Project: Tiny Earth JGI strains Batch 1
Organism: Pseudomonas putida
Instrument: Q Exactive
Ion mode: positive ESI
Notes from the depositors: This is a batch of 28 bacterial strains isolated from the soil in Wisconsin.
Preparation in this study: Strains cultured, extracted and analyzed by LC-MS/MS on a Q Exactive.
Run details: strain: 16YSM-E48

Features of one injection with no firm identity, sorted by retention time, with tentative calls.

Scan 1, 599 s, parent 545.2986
318.1298:9[C12H20N3O7+] 229.1552:26[C11H21N2O3+] 217.1341:7[C13H17N2O+] 183.1498:6[C10H19N2O+] 120.0816:10[C8H10N+] 116.0713:5[C5H10NO2+] 86.0972:17[C5H12N+] 72.0817:8[C4H10N+] 71.0693:6 70.0660:100[C4H8N+]
ID: Best ion formula, uncertain: C28H41N4O7+.

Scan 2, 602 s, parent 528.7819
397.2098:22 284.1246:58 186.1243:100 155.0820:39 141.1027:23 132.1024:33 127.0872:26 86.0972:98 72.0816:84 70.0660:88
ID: By mass alone: 155.0820 C7H11N2O2+, 141.1027 C7H13N2O+, 132.1024 C6H14NO2+, 127.0872 C6H11N2O+, 86.0972 C5H12N+. Commonly read as 86.0972 (leucine or isoleucine immonium), though other structures fit. Formula: undetermined. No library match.

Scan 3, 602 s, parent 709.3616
566.3317:7 376.2239:10[C20H30N3O4+] 226.1193:10[C10H16N3O3+] 215.1396:57[C10H19N2O3+] 211.1448:12[C11H19N2O2+] 183.1499:17[C10H19N2O+] 101.0717:10[C4H9N2O+] 86.0972:13[C5H12N+] 74.0609:8[C3H8NO+] 70.0660:100[C4H8N+]
ID: Best ion formula, uncertain: C33H53N6O9S+. Another ion of the same compound would help confirm this.

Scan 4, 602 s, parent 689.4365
689.4371:13[C34H57N8O7+ (precursor)] 439.2924:12[C22H39N4O5+] 251.1510:38[C12H19N4O2+] 229.1553:100[C11H21N2O3+] 223.1559:34[C11H19N4O+] 211.1445:8[C11H19N2O2+] 183.1499:13[C10H19N2O+] 178.1345:12[C10H16N3+] 110.0719:33[C5H8N3+] 70.0660:54[C4H8N+]
ID: [M+H]+ of C34H56N8O7; a weak lead is CC(C)CC(NC(=O)C1CCCN1C(=O)C(CC(C)C)NC(=O)C1CCCN1C(=O)C(CC(C)C)NC(=O)C(N)Cc1cnc[nH]1)C(=O)O or something close to it.
Candidates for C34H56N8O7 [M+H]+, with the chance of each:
CC(C)CC(NC(=O)C1CCCN1C(=O)C(CC(C)C)NC(=O)C1CCCN1C(=O)C(CC(C)C)NC(=O)C(N)Cc1cnc[nH]1)C(=O)O: 0.31
CC(C)CC(N)C(=O)NC(Cc1cnc[nH]1)C(=O)NC(CC(C)C)C(=O)N1CCCC1C(=O)NC(CC(C)C)C(=O)N1CCCC1C(=O)O: 0.04
none of these: 0.65

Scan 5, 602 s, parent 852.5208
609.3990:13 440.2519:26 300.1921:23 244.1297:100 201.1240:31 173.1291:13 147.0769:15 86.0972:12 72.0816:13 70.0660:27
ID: By mass alone: 173.1291 C8H17N2O2+, 147.0769 C5H11N2O3+, 86.0972 C5H12N+. Formula: undetermined. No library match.

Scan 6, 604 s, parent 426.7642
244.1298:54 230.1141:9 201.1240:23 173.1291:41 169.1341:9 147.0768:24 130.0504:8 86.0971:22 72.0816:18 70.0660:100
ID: By mass alone: 173.1291 C8H17N2O2+, 169.1341 C9H17N2O+, 147.0768 C5H11N2O3+, 130.0504 C5H8NO3+, 86.0971 C5H12N+. Commonly read as 86.0971 (leucine or isoleucine immonium), though other structures fit. Formula: undetermined. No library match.

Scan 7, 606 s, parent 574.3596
574.3593:100[C28H49N5NaO6+ (precursor)] 461.2748:72[C22H38N4NaO5+ (C6H11NO lost)] 364.2214:31 318.2162:14[C16H29N3NaO2+] 251.1372:11[C11H20N2NaO3+] 121.0847:11 120.0814:31[C8H10N+] 86.0972:11[C5H12N+] 72.0817:15[C4H10N+] 70.0660:61[C4H8N+]
ID: C28H49N5NaO6+; most likely C28H49N5O6 as [M+Na]+. No structure assigned. Another ion of the same compound would help confirm this.

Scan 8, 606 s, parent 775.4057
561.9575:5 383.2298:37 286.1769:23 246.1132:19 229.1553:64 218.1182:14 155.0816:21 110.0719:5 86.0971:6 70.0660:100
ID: By mass alone: 155.0816 C7H11N2O2+, 110.0719 C5H8N3+, 86.0971 C5H12N+. Formula: undetermined. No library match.

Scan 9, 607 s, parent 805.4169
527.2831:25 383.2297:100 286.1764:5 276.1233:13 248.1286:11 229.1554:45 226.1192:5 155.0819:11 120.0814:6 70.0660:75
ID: By mass alone: 155.0819 C7H11N2O2+, 120.0814 C8H10N+. Formula: undetermined. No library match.

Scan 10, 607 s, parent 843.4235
843.4238:100[C38H60N8NaO12+ (precursor)] 744.3550:23[C33H51N7NaO11+ (C5H9NO lost)] 647.3024:5 603.3491:27 504.2803:38 428.2150:6 407.2275:15 331.1631:2 308.1587:4[C13H23N3NaO4+] 70.0660:13[C4H8N+]
ID: Best ion formula, uncertain: C38H60N8NaO12+.
Candidates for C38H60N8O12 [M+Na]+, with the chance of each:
CC(C)CC(NC(=O)C(NC(=O)C1CCCN1C(=O)C(CCC(=O)O)NC(=O)C1CCC(=O)N1)C(C)C)C(=O)NCC(=O)N1CCCC1C(=O)NC(C(=O)O)C(C)C (in silico): 0.10
none of these: 0.90

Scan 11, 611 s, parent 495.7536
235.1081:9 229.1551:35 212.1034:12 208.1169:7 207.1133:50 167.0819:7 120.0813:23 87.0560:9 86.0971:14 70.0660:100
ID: By mass alone: 167.0819 C8H11N2O2+, 120.0813 C8H10N+, 87.0560 C3H7N2O+, 86.0971 C5H12N+. Commonly read as 120.0813 (phenylalanine immonium), though other structures fit. Formula: undetermined. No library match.

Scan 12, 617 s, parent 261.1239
261.1240:100[C14H17N2O3+ (precursor)] 233.1655:9 188.1439:10 155.0818:12[C7H11N2O2+ (C7H6O lost)] 136.0762:74[C8H10NO+ (C6H7NO2 lost)] 120.0814:45[C8H10N+ (C6H7NO3 lost)] 107.0497:22[C7H7O+ (C7H10N2O2 lost)] 98.0607:13[C5H8NO+ (C9H9NO2 lost)] 86.0972:14[C5H12N+ (C9H5NO3 lost)] 70.0660:68[C4H8N+ (C10H9NO3 lost)]
ID: [M+H]+ of C14H16N2O3; a weak lead is cyclo(tyrosyl-prolyl), O=C1NC(Cc2ccc(O)cc2)C(=O)N2CCCC12 or something close to it. Likely class: Carboxylic acids and derivatives.
Candidates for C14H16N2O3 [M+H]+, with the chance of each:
cyclo(tyrosyl-prolyl), O=C1NC(Cc2ccc(O)cc2)C(=O)N2CCCC12: 0.64
O=C1NC2CCCN(C2=O)C1Cc1ccc(O)cc1: 0.06
none of these: 0.30

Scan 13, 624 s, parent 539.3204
438.2722:12[C21H36N5O5+ (C4H7NO2 lost)] 325.1875:22[C15H25N4O4+] 244.1297:99[C10H18N3O4+] 227.1031:8[C10H15N2O4+] 226.1192:48[C10H16N3O3+] 173.1290:14[C8H17N2O2+] 147.0768:34[C5H11N2O3+] 115.0872:10[C5H11N2O+] 86.0972:14[C5H12N+] 70.0660:100[C4H8N+]
ID: Best ion formula, uncertain: C25H43N6O7+.

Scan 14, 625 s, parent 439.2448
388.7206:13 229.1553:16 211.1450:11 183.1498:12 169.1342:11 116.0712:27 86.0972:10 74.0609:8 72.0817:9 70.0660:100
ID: By mass alone: 169.1342 C9H17N2O+, 116.0712 C5H10NO2+, 86.0972 C5H12N+. Formula: undetermined. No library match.

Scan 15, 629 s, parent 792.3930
548.2723:12[C26H38N5O8+] 326.1717:31[C15H24N3O5+] 245.1290:19[C14H17N2O2+] 229.1554:9[C11H21N2O3+] 227.1031:82[C10H15N2O4+] 217.1342:27[C13H17N2O+] 199.1083:31[C9H15N2O3+] 120.0816:19[C8H10N+] 72.0817:9[C4H10N+] 70.0660:100[C4H8N+]
ID: C40H54N7O10+; most likely C40H53N7O10 as [M+H]+. No structure assigned. Likely class: Polypeptides.
Candidates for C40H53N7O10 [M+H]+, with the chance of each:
CC(C)C(NC(=O)C(CCC(=O)O)NC(=O)C1CCCN1C(=O)C(Cc1ccccc1)NC(=O)C1CCCN1)C(=O)NC(Cc1ccccc1)C(=O)NCC(=O)O (in silico): 0.13
none of these: 0.87

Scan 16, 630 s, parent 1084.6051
725.4200:45 707.4102:42 527.2840:66 360.1924:100[C19H26N3O4+] 296.1973:23[C15H26N3O3+] 263.1395:38[C14H19N2O3+] 235.1190:20 230.1144:22[C9H16N3O4+] 197.1288:53[C10H17N2O2+] 169.1341:34[C9H17N2O+]
ID: C52H82N11O14+; most likely C52H81N11O14 as [M+H]+. No structure assigned. Likely class: Carboxylic acids and derivatives.
Candidates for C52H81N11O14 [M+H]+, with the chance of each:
CC(C)C(NC(=O)C(NC(=O)C1CCCN1C(=O)C(NC(=O)C(CCC(N)=O)NC(=O)C(N)C(C)O)C(C)O)C(C)C)C(=O)NC(C(=O)N1CCCC1C(=O)N1CCCC1C(=O)NC(Cc1ccccc1)C(=O)O)C(C)C: 0.35
none of these: 0.65

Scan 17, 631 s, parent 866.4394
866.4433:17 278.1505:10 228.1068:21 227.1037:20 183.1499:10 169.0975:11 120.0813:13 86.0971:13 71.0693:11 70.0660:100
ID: By mass alone: 169.0975 C8H13N2O2+, 120.0813 C8H10N+, 86.0971 C5H12N+. Formula: undetermined. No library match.

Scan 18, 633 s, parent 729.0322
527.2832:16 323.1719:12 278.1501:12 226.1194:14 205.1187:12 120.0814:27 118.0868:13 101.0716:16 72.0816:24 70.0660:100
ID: By mass alone: 120.0814 C8H10N+, 118.0868 C5H12NO2+, 101.0716 C4H9N2O+. Commonly read as 120.0814 (phenylalanine immonium), though other structures fit. Formula: undetermined. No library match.

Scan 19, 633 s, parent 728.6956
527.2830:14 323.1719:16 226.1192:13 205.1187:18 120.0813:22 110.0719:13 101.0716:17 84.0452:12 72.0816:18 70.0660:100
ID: By mass alone: 120.0813 C8H10N+, 110.0719 C5H8N3+, 101.0716 C4H9N2O+, 84.0452 C4H6NO+. Commonly read as 120.0813 (phenylalanine immonium), though other structures fit. Formula: undetermined. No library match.

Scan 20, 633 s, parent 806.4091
491.2506:17 326.1718:19[C15H24N3O5+] 245.1292:13[C14H17N2O2+] 227.1030:60[C10H15N2O4+] 217.1343:12[C13H17N2O+] 199.1081:30[C9H15N2O3+] 169.0977:20[C8H13N2O2+] 141.1026:22[C7H13N2O+] 120.0813:23[C8H10N+] 70.0660:100[C4H8N+]
ID: [M+H]+ of C41H55N7O10; a weak lead is CC(N)C(=O)N1CCCC1C(=O)NC(Cc1ccccc1)C(=O)N1CCCC1C(=O)NC(CCC(=O)O)C(=O)NC(C(=O)NC(Cc1ccccc1)C(=O)O)C(C)C or something close to it. Likely class: Carboxylic acids and derivatives.
Candidates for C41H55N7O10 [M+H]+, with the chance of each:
CC(N)C(=O)N1CCCC1C(=O)NC(Cc1ccccc1)C(=O)N1CCCC1C(=O)NC(CCC(=O)O)C(=O)NC(C(=O)NC(Cc1ccccc1)C(=O)O)C(C)C: 0.69
none of these: 0.31

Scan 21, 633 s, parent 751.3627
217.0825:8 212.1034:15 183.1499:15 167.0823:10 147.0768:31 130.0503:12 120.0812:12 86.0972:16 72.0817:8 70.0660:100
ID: By mass alone: 167.0823 C8H11N2O2+, 147.0768 C5H11N2O3+, 130.0503 C5H8NO3+, 120.0812 C8H10N+, 86.0972 C5H12N+. Commonly read as 86.0972 (leucine or isoleucine immonium), though other structures fit. Formula: undetermined. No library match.

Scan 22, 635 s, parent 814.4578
440.2514:8 311.1970:10[C16H27N2O4+] 255.1707:9[C13H23N2O3+] 244.1297:100[C10H18N3O4+] 227.1763:6[C12H23N2O2+] 197.1290:5[C10H17N2O2+] 169.1342:13[C9H17N2O+] 147.0767:17[C5H11N2O3+] 72.0816:7[C4H10N+] 70.0660:34[C4H8N+]
ID: Best ion formula, uncertain: C37H64N7O13+.

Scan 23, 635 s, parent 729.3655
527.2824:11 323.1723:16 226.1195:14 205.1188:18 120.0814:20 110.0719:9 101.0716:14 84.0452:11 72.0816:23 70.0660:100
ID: By mass alone: 120.0814 C8H10N+, 110.0719 C5H8N3+, 101.0716 C4H9N2O+, 84.0452 C4H6NO+. Commonly read as 120.0814 (phenylalanine immonium), though other structures fit. Formula: undetermined. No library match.

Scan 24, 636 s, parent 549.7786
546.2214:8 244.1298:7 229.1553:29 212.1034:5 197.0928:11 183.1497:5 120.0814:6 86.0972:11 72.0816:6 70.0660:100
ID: By mass alone: 120.0814 C8H10N+, 86.0972 C5H12N+. Formula: undetermined. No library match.

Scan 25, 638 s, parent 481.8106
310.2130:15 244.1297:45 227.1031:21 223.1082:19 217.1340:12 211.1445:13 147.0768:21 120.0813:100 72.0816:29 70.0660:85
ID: By mass alone: 147.0768 C5H11N2O3+, 120.0813 C8H10N+. Commonly read as 120.0813 (phenylalanine immonium), though other structures fit. Formula: undetermined. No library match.

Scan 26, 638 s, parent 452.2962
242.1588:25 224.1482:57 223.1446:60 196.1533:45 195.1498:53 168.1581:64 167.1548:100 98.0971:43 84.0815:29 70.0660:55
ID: By mass alone: 167.1548 C10H19N2+, 98.0971 C6H12N+, 84.0815 C5H10N+. Commonly read as 84.0815 (lysine or pipecolate immonium), though other structures fit. Formula: undetermined. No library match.

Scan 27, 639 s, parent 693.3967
693.3961:100[C35H54N6NaO7+ (precursor)] 580.3126:58[C29H43N5NaO6+ (C6H11NO lost)] 534.3037:10[C25H43N4NaO7+•] 433.2430:32 229.1543:4 136.0762:5[C8H10NO+] 120.0813:15[C8H10N+] 86.0972:18[C5H12N+] 72.0816:6[C4H10N+] 70.0660:86[C4H8N+]
ID: C35H54N6NaO7+; most likely C35H54N6O7 as [M+Na]+. No structure assigned. Likely class: Polypeptides.

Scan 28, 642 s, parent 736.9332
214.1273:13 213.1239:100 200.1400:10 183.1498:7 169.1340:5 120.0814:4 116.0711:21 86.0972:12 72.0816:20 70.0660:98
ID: By mass alone: 116.0711 C5H10NO2+, 86.0972 C5H12N+. Formula: undetermined. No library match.

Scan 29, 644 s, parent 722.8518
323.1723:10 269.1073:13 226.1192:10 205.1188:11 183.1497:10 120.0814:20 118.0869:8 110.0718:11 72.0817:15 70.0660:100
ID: By mass alone: 120.0814 C8H10N+, 118.0869 C5H12NO2+, 110.0718 C5H8N3+. Commonly read as 120.0814 (phenylalanine immonium), though other structures fit. Formula: undetermined. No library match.

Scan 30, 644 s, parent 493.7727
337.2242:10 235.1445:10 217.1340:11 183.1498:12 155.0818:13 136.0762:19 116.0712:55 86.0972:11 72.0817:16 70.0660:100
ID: By mass alone: 155.0818 C7H11N2O2+, 136.0762 C8H10NO+, 116.0712 C5H10NO2+, 86.0972 C5H12N+. Commonly read as 136.0762 (tyrosine immonium), though other structures fit. Formula: undetermined. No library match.

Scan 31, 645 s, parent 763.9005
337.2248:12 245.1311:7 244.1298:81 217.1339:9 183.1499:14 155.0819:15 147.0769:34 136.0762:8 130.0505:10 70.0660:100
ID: By mass alone: 155.0819 C7H11N2O2+, 147.0769 C5H11N2O3+, 136.0762 C8H10NO+, 130.0505 C5H8NO3+. Formula: undetermined. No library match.

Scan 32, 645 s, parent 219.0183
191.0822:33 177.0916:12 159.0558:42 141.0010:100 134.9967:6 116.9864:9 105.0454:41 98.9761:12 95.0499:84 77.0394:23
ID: By mass alone: 105.0454 C6H5N2+. Formula: undetermined. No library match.

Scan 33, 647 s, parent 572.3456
473.2773:37[C25H37N4O5+ (C5H9NO lost)] 376.2239:13[C20H30N3O4+ (C10H16N2O2 lost)] 245.1289:10[C14H17N2O2+] 217.1338:13[C13H17N2O+] 197.1291:20[C10H17N2O2+] 169.1341:24[C9H17N2O+] 120.0813:10[C8H10N+] 86.0972:9[C5H12N+] 72.0816:14[C4H10N+] 70.0660:100[C4H8N+]
ID: [M+H]+ of C30H45N5O6; a weak lead is CC(C)CC(NC(=O)C(Cc1ccccc1)NC(=O)C1CCCN1C(=O)C1CCCN1C(=O)C(N)C(C)C)C(=O)O or something close to it. Likely class: Polypeptides.
Candidates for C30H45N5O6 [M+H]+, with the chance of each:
CC(C)CC(NC(=O)C(Cc1ccccc1)NC(=O)C1CCCN1C(=O)C1CCCN1C(=O)C(N)C(C)C)C(=O)O: 0.50
none of these: 0.50

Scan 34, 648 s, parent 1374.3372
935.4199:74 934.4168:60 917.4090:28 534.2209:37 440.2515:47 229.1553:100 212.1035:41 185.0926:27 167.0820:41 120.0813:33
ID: By mass alone: 167.0820 C8H11N2O2+, 120.0813 C8H10N+. Commonly read as 120.0813 (phenylalanine immonium), though other structures fit. Formula: undetermined. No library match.
